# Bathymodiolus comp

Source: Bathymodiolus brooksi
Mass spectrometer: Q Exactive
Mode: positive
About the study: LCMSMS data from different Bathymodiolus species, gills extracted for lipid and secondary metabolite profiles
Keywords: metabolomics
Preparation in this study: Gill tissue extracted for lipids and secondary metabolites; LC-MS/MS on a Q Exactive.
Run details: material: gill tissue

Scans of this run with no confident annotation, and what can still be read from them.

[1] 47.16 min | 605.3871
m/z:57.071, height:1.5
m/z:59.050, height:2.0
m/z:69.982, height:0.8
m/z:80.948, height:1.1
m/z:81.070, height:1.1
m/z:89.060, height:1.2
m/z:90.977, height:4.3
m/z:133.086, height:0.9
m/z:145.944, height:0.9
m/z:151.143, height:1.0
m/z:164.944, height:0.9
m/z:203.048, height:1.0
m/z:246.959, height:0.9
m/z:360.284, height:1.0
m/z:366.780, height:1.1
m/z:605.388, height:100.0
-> By mass alone: 89.060 C4H9O2+, 81.070 C6H9+, 57.071 C4H9+. Possible markers: 89.060 (polyethylene glycol unit). No confident formula. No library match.

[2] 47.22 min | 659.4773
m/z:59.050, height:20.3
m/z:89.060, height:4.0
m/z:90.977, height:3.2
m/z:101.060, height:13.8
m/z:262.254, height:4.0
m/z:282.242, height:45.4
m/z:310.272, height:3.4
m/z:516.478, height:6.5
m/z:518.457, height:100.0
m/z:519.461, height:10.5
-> Assigned ions: 518.457 C33H60NO3+, 516.478 C34H62NO2+, 262.254 C18H32N+, 101.060 C5H9O2+, 59.050 C3H7O+. Probably PE-Cer 33:3;O3, C35H67N2O7P, as [M+H]+. Estimated probability 0.73.

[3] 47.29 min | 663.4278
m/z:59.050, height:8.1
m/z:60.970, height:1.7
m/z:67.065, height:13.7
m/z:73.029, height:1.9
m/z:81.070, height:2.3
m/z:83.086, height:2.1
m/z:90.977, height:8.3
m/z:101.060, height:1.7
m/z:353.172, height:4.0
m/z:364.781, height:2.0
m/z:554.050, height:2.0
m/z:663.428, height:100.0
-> By mass alone: 101.060 C5H9O2+, 83.086 C6H11+, 81.070 C6H9+, 73.029 C3H5O2+, 59.050 C3H7O+. No confident formula. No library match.
